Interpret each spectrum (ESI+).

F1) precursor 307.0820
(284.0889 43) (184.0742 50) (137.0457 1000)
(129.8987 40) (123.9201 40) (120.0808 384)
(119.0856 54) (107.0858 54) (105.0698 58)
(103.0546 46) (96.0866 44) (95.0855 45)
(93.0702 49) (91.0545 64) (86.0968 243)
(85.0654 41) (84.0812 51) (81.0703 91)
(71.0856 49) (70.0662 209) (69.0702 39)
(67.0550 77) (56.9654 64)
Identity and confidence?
By mass alone: 107.0858 C8H11+, 91.0545 C7H7+, 86.0968 C5H12N+, 84.0812 C5H10N+, 81.0703 C6H9+, 70.0662 C4H8N+, 67.0550 C5H7+. Retention 234 s.

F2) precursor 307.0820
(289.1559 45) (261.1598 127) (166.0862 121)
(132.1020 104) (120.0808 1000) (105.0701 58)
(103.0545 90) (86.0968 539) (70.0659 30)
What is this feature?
By mass alone: 105.0701 C8H9+, 103.0545 C8H7+, 86.0968 C5H12N+. Retention 230 s.

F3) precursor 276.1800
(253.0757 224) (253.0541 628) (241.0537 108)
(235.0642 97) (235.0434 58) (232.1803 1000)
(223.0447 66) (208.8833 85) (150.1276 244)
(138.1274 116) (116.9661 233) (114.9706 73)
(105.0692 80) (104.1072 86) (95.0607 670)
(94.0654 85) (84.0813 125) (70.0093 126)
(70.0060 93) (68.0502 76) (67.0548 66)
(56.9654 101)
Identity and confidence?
By mass alone: 104.1072 C5H14NO+, 95.0607 C5H7N2+, 94.0654 C6H8N+, 84.0813 C5H10N+, 68.0502 C4H6N+, 67.0548 C5H7+. Retention 234 s.

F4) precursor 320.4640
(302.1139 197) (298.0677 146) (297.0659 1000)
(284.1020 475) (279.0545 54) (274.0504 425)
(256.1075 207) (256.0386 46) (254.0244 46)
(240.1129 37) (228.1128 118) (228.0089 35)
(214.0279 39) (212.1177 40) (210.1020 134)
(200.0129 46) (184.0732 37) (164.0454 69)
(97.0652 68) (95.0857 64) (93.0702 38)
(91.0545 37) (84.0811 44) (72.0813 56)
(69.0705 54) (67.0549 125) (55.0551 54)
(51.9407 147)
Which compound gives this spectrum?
By mass alone: 95.0857 C7H11+, 72.0813 C4H10N+, 69.0705 C5H9+, 67.0549 C5H7+, 55.0551 C4H7+. Retention 228 s.

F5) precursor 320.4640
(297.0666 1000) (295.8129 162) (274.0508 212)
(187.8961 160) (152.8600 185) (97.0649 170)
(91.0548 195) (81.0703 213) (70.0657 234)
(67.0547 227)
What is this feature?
By mass alone: 91.0548 C7H7+, 81.0703 C6H9+, 70.0657 C4H8N+, 67.0547 C5H7+. Retention 232 s.

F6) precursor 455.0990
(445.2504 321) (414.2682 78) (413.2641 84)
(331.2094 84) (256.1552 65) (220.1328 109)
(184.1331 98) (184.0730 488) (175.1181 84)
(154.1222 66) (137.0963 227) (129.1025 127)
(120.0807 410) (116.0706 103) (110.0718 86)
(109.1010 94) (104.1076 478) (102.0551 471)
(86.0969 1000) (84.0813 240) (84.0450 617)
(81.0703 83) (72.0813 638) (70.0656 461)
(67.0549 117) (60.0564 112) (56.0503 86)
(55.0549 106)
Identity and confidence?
By mass alone: 116.0706 C5H10NO2+, 104.1076 C5H14NO+, 102.0551 C4H8NO2+, 86.0969 C5H12N+, 84.0813 C5H10N+, 84.0450 C4H6NO+, 81.0703 C6H9+, 72.0813 C4H10N+, 70.0656 C4H8N+, 67.0549 C5H7+, 56.0503 C3H6N+, 55.0549 C4H7+. Retention 232 s.

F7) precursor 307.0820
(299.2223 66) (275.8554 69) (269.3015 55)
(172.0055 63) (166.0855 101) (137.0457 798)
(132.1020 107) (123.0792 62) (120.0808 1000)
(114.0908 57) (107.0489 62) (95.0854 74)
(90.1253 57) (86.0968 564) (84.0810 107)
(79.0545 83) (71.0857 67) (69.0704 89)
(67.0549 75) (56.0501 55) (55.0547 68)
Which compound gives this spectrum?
By mass alone: 86.0968 C5H12N+, 84.0810 C5H10N+, 79.0545 C6H7+, 71.0857 C5H11+, 69.0704 C5H9+, 67.0549 C5H7+, 56.0501 C3H6N+, 55.0547 C4H7+. Retention 232 s.

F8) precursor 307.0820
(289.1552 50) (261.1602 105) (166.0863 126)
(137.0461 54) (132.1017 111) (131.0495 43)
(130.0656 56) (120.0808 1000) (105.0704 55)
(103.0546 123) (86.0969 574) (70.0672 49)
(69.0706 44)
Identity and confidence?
By mass alone: 130.0656 C9H8N+, 105.0704 C8H9+, 103.0546 C8H7+, 86.0969 C5H12N+. Retention 229 s.

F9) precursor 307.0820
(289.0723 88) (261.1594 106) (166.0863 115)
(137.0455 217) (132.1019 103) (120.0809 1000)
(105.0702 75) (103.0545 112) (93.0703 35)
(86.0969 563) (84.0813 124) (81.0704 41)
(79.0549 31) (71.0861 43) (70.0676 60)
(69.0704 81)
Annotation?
By mass alone: 120.0809 C8H10N+, 105.0702 C8H9+, 103.0545 C8H7+, 86.0969 C5H12N+, 84.0813 C5H10N+, 69.0704 C5H9+. Retention 227 s.

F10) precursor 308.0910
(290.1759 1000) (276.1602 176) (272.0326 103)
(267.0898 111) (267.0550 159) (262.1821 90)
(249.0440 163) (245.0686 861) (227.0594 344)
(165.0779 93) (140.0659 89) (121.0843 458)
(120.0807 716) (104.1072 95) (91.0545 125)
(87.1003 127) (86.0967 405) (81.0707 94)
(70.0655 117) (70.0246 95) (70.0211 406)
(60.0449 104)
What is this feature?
By mass alone: 104.1072 C5H14NO+, 91.0545 C7H7+, 86.0967 C5H12N+, 81.0707 C6H9+, 70.0655 C4H8N+, 60.0449 C2H6NO+. Retention 227 s.

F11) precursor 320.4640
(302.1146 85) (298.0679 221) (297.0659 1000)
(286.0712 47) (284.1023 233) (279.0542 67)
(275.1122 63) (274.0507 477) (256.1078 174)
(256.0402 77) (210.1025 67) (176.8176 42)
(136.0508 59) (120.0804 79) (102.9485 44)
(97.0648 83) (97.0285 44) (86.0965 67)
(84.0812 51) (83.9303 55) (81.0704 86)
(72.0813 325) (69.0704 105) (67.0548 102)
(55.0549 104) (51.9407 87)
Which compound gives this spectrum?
By mass alone: 86.0965 C5H12N+, 84.0812 C5H10N+, 81.0704 C6H9+, 72.0813 C4H10N+, 69.0704 C5H9+, 67.0548 C5H7+, 55.0549 C4H7+. Retention 231 s.

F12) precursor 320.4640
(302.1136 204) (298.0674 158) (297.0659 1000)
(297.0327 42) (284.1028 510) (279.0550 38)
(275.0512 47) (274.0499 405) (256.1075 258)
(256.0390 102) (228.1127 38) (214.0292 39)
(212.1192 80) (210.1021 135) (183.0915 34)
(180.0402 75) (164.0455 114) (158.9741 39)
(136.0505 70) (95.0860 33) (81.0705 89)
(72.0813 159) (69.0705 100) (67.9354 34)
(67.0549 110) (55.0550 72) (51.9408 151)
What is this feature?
By mass alone: 81.0705 C6H9+, 72.0813 C4H10N+, 69.0705 C5H9+, 67.0549 C5H7+, 55.0550 C4H7+. Retention 229 s.

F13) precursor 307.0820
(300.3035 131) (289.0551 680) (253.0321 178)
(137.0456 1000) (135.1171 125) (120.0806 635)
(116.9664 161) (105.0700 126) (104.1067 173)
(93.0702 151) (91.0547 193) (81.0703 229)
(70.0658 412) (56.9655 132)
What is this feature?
Ion formula probably C16H11N4O3+. The call may need more than this one scan. Retention 236 s.

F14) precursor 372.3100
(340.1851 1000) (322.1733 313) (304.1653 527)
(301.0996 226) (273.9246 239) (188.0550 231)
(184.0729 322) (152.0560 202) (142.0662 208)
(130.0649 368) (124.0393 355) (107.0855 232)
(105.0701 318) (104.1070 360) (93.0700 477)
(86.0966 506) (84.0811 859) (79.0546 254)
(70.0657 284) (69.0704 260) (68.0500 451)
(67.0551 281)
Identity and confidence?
By mass alone: 142.0662 C10H8N+, 105.0701 C8H9+, 104.1070 C5H14NO+, 93.0700 C7H9+, 86.0966 C5H12N+, 84.0811 C5H10N+, 79.0546 C6H7+, 70.0657 C4H8N+, 69.0704 C5H9+, 68.0500 C4H6N+, 67.0551 C5H7+. Retention 236 s.

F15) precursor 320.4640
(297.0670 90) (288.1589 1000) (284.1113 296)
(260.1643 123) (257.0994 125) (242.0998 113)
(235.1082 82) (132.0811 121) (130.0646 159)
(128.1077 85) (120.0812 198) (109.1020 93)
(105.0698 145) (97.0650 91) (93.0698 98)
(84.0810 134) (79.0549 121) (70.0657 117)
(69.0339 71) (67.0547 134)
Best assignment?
By mass alone: 120.0812 C8H10N+, 109.1020 C8H13+, 84.0810 C5H10N+, 79.0549 C6H7+, 70.0657 C4H8N+, 67.0547 C5H7+. Retention 227 s.

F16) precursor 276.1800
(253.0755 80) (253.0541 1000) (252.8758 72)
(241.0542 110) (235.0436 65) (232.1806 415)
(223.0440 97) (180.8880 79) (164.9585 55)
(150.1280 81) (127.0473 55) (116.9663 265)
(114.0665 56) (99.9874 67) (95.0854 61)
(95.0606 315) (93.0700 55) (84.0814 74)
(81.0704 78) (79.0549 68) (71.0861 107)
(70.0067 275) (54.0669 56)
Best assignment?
By mass alone: 150.1280 C10H16N+, 95.0606 C5H7N2+, 93.0700 C7H9+, 84.0814 C5H10N+, 81.0704 C6H9+, 79.0549 C6H7+, 71.0861 C5H11+. Retention 236 s.

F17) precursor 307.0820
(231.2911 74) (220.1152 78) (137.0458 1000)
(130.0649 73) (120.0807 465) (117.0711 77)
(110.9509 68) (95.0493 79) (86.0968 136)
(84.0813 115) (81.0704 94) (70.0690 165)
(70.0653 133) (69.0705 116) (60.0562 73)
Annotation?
By mass alone: 117.0711 C9H9+, 86.0968 C5H12N+, 84.0813 C5H10N+, 81.0704 C6H9+, 70.0653 C4H8N+, 69.0705 C5H9+. Retention 235 s.

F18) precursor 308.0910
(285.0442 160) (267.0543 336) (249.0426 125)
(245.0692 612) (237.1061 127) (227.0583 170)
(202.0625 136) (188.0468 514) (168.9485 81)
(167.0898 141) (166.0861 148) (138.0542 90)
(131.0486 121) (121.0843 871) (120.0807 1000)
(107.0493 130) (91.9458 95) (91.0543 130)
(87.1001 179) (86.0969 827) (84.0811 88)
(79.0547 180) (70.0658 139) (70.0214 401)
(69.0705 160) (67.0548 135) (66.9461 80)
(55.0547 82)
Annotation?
Tentative formulas, best first: C10H18N3O6S+ (score 0.13, explains 83%). By mass alone: 91.0543 C7H7+, 86.0969 C5H12N+, 84.0811 C5H10N+, 79.0547 C6H7+, 70.0658 C4H8N+, 69.0705 C5H9+, 67.0548 C5H7+, 55.0547 C4H7+. Retention 230 s.

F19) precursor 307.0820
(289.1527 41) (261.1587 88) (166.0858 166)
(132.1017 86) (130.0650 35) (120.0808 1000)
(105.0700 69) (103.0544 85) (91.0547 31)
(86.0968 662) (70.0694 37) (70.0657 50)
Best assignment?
By mass alone: 105.0700 C8H9+, 103.0544 C8H7+, 86.0968 C5H12N+. Retention 231 s.

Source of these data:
Organism or sample type: Papio
MS platform: Q Exactive
Preparation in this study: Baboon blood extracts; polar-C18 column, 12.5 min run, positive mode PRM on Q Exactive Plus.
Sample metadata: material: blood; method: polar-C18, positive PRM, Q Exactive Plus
Title: Massive UTEP BB Pos PRM 04192019
